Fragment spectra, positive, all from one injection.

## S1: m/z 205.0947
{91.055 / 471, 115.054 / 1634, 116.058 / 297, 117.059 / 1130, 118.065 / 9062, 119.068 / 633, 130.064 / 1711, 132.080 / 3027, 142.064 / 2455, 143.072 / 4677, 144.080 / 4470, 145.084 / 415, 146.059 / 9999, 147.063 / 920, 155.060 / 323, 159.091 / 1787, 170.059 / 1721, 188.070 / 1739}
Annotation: Small ions: 142.064 C10H8N+, 132.080 C9H10N+, 118.065 C8H8N+. Eluted at 54 s.

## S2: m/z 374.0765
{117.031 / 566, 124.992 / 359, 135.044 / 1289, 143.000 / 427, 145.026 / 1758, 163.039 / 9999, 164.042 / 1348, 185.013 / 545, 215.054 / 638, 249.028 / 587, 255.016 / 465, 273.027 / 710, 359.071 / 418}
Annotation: Not annotated. Eluted at 128 s.

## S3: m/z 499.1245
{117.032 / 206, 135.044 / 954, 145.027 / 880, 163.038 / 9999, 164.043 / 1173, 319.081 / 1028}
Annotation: Tentatively Isochlorogenic acid A, O=C(C=Cc1ccc(O)c(O)c1)OC1CC(O)(C(=O)O)CC(OC(=O)C=Cc2ccc(O)c(O)c2)C1O (C25H24O12, [M+H-H2O]+). Class: Organooxygen compounds. Eluted at 240 s.
Ranked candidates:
  Isochlorogenic acid A, O=C(C=Cc1ccc(O)c(O)c1)OC1CC(O)(C(=O)O)CC(OC(=O)C=Cc2ccc(O)c(O)c2)C1O as [M+H-H2O]+, p=54%
  3,4-di-O-caffeoylquinic acid, O=C(C=Cc1ccc(O)c(O)c1)OC1CC(O)(C(=O)O)CC(O)C1OC(=O)C=Cc1ccc(O)c(O)c1 as [M+H-H2O]+, p=6%
  Cynarin, O=C(C=Cc1ccc(O)c(O)c1)OC1CC(OC(=O)C=Cc2ccc(O)c(O)c2)(C(=O)O)CC(O)C1O as [M+H-H2O]+, p=6%
  3,4-Dicaffeoyl-1,5-quinolactone, O=C(C=Cc1ccc(O)c(O)c1)OC1CC2(O)CC(OC2=O)C1OC(=O)C=Cc1ccc(O)c(O)c1 as [M+H]+, p=5%
  something else, p=29%

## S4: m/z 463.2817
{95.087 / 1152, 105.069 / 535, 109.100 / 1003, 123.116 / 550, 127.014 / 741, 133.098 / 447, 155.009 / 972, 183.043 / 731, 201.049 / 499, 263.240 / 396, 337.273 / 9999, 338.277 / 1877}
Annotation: [M+H]+ of C23H43O7P; a weak lead is CCCCCC=CCC=CCCCCCCCC(=O)OCC(O)COP(=O)(O)OCC or something close to it. Class: Glycerophospholipids. Eluted at 446 s.
Ranked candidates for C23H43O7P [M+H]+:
  CCCCCC=CCC=CCCCCCCCC(=O)OCC(O)COP(=O)(O)OCC, p=41%
  CCCCCC=CCC=CCCCCCCCC(=O)OC(CO)COP(=O)(O)OCC (in silico), p=5%
  something else, p=54%

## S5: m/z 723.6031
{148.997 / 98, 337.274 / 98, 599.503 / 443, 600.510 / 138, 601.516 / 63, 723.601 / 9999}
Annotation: Ion formula probably C44H80N2NaO4+. Another ion of the same compound would help confirm this. Eluted at 574 s.

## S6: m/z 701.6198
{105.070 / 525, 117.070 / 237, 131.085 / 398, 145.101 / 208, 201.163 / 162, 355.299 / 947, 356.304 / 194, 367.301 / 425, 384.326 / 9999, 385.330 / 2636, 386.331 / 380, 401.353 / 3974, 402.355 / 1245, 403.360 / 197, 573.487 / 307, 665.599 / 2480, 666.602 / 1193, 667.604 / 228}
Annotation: Mass differences fit 2 H2O to 665.599. Ion formula probably C44H81N2O4+. Class: Fatty Acyls. Eluted at 576 s.
Ranked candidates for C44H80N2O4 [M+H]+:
  CCCCCCC(O)CCCCCCCCCCC(=O)NCc1cccc(CNC(=O)CCCCCCCCCCC(O)CCCCCC)c1, p=28%
  CCCCCCC(O)CCCCCCCCCCC(=O)NCc1ccc(CNC(=O)CCCCCCCCCCC(O)CCCCCC)cc1, p=17%
  CCCCCCCC(O)CCCCCCCCCC(=O)NCc1cccc(CNC(=O)CCCCCCCCCC(O)CCCCCCC)c1, p=3%
  something else, p=52%

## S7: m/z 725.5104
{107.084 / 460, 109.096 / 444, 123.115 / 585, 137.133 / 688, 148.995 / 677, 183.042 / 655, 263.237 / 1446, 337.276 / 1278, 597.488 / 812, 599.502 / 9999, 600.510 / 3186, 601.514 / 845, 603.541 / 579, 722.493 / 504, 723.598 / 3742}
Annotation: Peaks explained: 599.502 C39H67O4+, 263.237 C18H31O+. C41H74O8P+; most likely C41H73O8P as [M+H]+. No structure assigned. Eluted at 577 s.
Ranked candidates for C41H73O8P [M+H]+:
  CCCCCC=CCC=CCCCCCCCC(=O)OCC(COP(=O)(O)OCC)OC(=O)CCCCCCCC=CCC=CCCCCC, p=30%
  CCC=CCC=CCC=CCCCCCCCCCC(=O)OC(COC(=O)CCCCCCCC=CCCCCCC)COP(=O)(O)OCC, p=9%
  something else, p=61%

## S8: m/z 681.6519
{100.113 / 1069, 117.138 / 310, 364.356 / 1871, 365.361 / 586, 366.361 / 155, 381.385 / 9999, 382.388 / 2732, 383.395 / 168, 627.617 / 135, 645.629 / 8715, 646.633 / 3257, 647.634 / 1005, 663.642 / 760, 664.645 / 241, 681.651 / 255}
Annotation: Mass differences fit 2 H2O to 645.629. [M+H]+ of C42H84N2O4; a weak lead is CCCCCCC(O)CCCCCCCCCCC(=O)NCCCCCCNC(=O)CCCCCCCCCCC(O)CCCCCC or something close to it. Class: Fatty Acyls. Eluted at 579 s.
Ranked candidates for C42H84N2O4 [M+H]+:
  CCCCCCC(O)CCCCCCCCCCC(=O)NCCCCCCNC(=O)CCCCCCCCCCC(O)CCCCCC, p=51%
  CCCCCCCCC(O)CCCCCCCCC(=O)NCCCCCCNC(=O)CCCCCCCCC(O)CCCCCCCC, p=4%
  something else, p=45%

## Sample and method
Source given for the study: food metagenome
Instrument: maXis
Study design: Untargeted LC-MS/MS profiling of many fruit, vegetable and mixed food items from the Global FoodOmics project, each extracted with ethanol. The design is a catalogue of different foods, with blanks and standard mixes.
Preparation in this study: Standard ethanol extraction of food; C18 reversed-phase UHPLC, Bruker maXis Impact QTOF, positive polarity LC-MS/MS.
Extract: ethanol
Method: C18 UHPLC, positive mode, maXis Impact
Material: Sweet_potato_raw
Data set: GFOP - Food - plate26 fruit/veg mixed
Tags: GFOP, food, fruit, mixed foods
MassIVE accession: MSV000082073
